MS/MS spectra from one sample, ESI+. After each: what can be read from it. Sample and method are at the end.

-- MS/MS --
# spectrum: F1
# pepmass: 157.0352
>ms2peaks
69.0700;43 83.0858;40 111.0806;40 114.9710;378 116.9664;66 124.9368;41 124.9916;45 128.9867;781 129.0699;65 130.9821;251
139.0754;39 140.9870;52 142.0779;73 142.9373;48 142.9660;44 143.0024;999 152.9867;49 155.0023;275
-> Best ion formula, uncertain: C4H13O2S2+. This ion alone may not settle the call. RT = 5.6 min

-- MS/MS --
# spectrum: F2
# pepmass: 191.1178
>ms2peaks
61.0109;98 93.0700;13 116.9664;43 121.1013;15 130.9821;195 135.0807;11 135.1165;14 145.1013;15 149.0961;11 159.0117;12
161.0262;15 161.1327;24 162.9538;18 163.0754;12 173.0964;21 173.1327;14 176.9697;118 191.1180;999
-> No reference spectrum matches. Formula: undetermined. Low-mass fragments fit 149.0961 C10H13O+, 145.1013 C11H13+, 135.1165 C10H15+, 135.0807 C9H11O+, 121.1013 C9H13+, 93.0700 C7H9+. RT = 5.6 min

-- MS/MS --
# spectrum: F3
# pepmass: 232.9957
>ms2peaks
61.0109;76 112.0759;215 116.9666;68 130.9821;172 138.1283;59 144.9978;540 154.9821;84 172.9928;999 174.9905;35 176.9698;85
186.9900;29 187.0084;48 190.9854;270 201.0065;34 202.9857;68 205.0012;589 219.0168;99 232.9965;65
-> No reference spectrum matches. Formula: undetermined. Neutral losses: CO to 205.0012, C2H2O to 190.9854. RT = 5.6 min

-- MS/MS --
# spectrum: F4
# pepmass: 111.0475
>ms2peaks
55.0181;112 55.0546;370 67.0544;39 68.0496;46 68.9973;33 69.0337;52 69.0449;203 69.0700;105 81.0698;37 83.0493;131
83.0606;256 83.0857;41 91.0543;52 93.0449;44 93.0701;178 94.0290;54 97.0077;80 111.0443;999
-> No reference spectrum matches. Formula: undetermined. RT = 5.7 min

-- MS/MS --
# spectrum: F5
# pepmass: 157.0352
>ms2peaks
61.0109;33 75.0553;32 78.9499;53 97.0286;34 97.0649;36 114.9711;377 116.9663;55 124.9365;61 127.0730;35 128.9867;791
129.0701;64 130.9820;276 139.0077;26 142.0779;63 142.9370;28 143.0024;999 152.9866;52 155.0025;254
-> Best ion formula, uncertain: C4H13O2S2+. This ion alone may not settle the call. RT = 5.9 min

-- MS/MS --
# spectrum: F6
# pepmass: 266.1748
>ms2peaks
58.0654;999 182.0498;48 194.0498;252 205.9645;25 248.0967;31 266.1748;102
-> Best ion formula, uncertain: C15H24NO3+. (p = 0.53). RT = 6.0 min.
Ranked candidates for C15H23NO3 [M+H]+: 3-[(dimethylamino)methyl]-4-(3-methoxyphenyl)oxan-4-ol, COc1cccc(C2(O)CCOCC2CN(C)C)c1 (0.13); other (0.87)
Annotated peaks: 266.1748: C15H24NO3+ precursor; 58.0654: C3H8N+

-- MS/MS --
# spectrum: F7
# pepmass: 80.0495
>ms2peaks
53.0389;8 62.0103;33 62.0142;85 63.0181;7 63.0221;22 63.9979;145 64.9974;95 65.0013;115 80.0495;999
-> Best ion formula, uncertain: C5H6N+. RT = 6.1 min

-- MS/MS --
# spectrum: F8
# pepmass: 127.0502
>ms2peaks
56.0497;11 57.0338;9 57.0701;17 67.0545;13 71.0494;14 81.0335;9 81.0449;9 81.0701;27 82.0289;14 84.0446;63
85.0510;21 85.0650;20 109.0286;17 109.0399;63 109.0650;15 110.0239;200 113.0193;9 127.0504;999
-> Tentatively Thymine, Cc1cnc(O)nc1O or a related isomer (C5H6N2O2, [M+H]+). (p = 0.56). RT = 6.2 min.
Ranked candidates for C5H6N2O2 [M+H]+: Thymine, Cc1cnc(O)nc1O (0.47); other (0.53)
Annotated peaks: 127.0504: C5H7N2O2+ precursor; 110.0239: C5H4NO2+ loss of NH3; 109.0399: C5H5N2O+ loss of H2O; 84.0446: C4H6NO+ loss of HNCO; 82.0289: C4H4NO+ loss of CH3NO; 81.0449: C4H5N2+ loss of CH2O2; 71.0494: C4H7O+ loss of CN2O; 57.0338: C3H5O+ loss of C2H2N2O; 56.0497: C3H6N+ loss of C2HNO2

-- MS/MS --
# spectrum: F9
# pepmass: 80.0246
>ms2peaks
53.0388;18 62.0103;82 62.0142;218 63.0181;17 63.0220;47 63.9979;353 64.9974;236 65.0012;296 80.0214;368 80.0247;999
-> Ion formula C2H7OS+; adduct and structure open. What was isolated is the M+1 isotope of that ion. RT = 6.3 min

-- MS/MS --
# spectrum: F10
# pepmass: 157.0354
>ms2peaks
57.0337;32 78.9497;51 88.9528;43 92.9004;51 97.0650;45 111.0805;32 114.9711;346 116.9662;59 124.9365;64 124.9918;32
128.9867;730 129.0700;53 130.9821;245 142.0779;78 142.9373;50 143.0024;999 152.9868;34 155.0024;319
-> Best ion formula, uncertain: C4H13O2S2+. This ion alone may not settle the call. RT = 6.3 min

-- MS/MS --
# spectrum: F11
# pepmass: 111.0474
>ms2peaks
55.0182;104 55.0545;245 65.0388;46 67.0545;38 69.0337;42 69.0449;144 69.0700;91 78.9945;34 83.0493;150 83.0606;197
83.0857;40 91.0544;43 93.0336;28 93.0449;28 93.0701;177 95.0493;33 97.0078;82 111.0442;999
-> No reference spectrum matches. Formula: undetermined. RT = 6.3 min

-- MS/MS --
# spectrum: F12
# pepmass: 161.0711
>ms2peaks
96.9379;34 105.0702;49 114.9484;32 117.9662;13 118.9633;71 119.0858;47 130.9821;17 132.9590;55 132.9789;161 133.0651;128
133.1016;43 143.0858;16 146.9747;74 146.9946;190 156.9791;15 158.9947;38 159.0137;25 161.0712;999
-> Best ion formula, uncertain: C9H9N2O+. The call may need more than this one scan. RT = 6.3 min

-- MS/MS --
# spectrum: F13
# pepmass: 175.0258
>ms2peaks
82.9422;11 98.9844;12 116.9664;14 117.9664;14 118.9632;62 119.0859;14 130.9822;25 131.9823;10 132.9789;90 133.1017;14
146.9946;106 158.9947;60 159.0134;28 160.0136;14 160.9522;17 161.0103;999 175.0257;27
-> Reads as calcium adduct ion (CaC3H12O4Na+). (p = 0.62). RT = 6.4 min

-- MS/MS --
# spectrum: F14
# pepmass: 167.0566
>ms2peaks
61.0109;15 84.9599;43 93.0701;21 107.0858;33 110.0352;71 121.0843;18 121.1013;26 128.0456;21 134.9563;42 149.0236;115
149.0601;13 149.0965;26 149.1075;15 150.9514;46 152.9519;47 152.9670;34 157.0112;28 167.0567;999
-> Best ion formula, uncertain: C6H7N4O2+. The call may need more than this one scan. RT = 6.4 min

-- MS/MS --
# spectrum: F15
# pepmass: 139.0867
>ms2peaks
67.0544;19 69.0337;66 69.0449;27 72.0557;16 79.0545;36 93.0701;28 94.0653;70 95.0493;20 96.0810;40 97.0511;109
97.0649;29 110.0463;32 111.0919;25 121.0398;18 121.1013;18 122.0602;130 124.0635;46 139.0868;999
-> C7H11N2O+; most likely C7H10N2O as [M+H]+. No structure assigned. (p = 0.86). RT = 6.4 min.
Annotated peaks: 139.0868: C7H11N2O+ precursor; 124.0635: C6H8N2O+•; 122.0602: C7H8NO+ loss of NH3; 111.0919: C6H11N2+ loss of CO; 97.0649: C6H9O+ loss of CH2N2; 96.0810: C6H10N+ loss of HNCO; 95.0493: C6H7O+ loss of CH4N2; 94.0653: C6H8N+ loss of CH3NO; 79.0545: C6H7+ loss of CH4N2O; 69.0449: C3H5N2+ loss of C4H6O; 69.0337: C4H5O+ loss of C3H6N2; 67.0544: C5H7+ loss of C2H4N2O

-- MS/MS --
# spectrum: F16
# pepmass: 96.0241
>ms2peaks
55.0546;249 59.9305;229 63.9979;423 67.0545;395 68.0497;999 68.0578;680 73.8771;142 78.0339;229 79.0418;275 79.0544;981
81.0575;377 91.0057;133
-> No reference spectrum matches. Formula: undetermined. Neutral losses: CH4O to 63.9979. RT = 6.4 min

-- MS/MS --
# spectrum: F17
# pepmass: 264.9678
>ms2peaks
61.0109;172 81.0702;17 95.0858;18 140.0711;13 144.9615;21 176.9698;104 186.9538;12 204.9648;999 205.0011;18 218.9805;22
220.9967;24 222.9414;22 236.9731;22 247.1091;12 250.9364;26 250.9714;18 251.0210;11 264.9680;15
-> Reads as inorganic or metal-containing ion. (p = 0.80). RT = 6.5 min

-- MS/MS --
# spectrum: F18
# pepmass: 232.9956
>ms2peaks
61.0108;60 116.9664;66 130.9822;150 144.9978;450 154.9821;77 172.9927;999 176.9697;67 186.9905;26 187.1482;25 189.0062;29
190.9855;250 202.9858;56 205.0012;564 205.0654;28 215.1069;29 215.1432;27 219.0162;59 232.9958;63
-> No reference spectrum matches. Formula: undetermined. Neutral losses: CO to 205.0012, C2H2O to 190.9855. RT = 6.6 min

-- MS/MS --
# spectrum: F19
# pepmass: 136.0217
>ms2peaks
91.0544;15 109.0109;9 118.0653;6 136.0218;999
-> Ion formula C7H6NS+; adduct and structure open. RT = 6.7 min

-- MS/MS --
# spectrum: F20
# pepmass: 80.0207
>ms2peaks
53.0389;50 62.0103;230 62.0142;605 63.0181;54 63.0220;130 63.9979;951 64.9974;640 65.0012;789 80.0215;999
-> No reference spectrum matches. Formula: undetermined. Neutral losses: H2O to 62.0103. RT = 6.7 min

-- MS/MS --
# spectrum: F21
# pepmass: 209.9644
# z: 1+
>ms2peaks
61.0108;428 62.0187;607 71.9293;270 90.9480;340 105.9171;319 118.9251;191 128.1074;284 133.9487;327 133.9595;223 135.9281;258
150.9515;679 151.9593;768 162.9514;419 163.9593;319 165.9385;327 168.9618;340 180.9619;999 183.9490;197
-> Reads as inorganic or metal-containing ion. (p = 0.80). RT = 6.7 min

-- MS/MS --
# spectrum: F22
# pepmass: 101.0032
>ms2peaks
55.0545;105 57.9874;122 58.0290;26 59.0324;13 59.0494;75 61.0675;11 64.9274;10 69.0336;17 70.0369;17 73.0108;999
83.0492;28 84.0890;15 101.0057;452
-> Ion formula C2H6NaOS+; adduct and structure open. This ion alone may not settle the call. RT = 7.0 min

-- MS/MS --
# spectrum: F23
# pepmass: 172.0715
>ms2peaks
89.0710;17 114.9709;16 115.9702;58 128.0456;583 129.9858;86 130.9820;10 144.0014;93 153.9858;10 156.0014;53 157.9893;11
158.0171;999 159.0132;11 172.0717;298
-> Best ion formula, uncertain: C6H10N3O3+. Much of the strong signal is not assigned to this ion. RT = 7.0 min

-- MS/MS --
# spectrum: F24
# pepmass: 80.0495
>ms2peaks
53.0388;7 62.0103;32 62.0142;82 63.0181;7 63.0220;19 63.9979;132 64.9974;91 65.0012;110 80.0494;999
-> Best ion formula, uncertain: C5H6N+. RT = 7.0 min

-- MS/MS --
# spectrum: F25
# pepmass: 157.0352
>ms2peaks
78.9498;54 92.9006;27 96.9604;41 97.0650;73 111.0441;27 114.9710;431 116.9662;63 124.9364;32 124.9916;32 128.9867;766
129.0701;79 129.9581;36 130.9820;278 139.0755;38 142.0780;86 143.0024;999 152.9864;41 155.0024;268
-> Best ion formula, uncertain: C4H13O2S2+. This ion alone may not settle the call. RT = 7.0 min

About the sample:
MS platform: Q Exactive HF
Study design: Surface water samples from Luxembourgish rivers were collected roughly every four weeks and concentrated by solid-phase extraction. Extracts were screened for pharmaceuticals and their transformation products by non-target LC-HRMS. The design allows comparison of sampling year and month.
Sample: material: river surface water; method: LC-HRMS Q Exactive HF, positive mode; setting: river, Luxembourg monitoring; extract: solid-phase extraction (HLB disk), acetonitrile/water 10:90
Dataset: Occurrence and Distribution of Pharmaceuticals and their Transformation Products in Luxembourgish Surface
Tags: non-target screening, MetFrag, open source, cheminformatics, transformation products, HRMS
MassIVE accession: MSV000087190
